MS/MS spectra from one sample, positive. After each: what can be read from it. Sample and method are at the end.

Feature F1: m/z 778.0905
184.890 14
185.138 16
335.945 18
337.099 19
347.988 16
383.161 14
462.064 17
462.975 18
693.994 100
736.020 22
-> No formula scored well. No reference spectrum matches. Elutes at 541 s.

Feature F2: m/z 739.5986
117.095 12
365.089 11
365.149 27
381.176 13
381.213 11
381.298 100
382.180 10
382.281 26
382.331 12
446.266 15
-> A weak lead: MG 18:0, C21H42O4, [2M+Na]+. This ion alone may not settle the call. Elutes at 470 s.

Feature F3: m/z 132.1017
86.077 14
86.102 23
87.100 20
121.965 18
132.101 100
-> The ion is C6H14NO2+. Elutes at 539 s.

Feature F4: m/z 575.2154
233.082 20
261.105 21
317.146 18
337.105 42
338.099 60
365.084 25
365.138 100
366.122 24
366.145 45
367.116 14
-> Candidate ion formulas, none certain: C26H41O10P2+ (96% of fragment height). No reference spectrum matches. Elutes at 202 s.

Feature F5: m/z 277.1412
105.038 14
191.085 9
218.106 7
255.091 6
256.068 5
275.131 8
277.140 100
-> Best ion formula, uncertain: C14H22NaO4+. This ion alone may not settle the call. Elutes at 269 s.

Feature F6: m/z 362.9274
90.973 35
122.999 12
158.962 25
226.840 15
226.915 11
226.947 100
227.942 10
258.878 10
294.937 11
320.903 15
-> Likely inorganic or metal-containing ion. Elutes at 596 s.

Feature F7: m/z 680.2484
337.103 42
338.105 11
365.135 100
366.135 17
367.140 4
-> Candidate ion formulas, none certain: C39H38NO10+ (93% of fragment height). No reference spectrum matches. Elutes at 445 s.

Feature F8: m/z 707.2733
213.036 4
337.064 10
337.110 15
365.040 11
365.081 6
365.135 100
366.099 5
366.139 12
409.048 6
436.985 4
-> Candidate ion formulas, none certain: C31H47O18+ (86% of fragment height). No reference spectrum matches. Elutes at 345 s.

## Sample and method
Mass spectrometer: maXis
Run type: blank
Method: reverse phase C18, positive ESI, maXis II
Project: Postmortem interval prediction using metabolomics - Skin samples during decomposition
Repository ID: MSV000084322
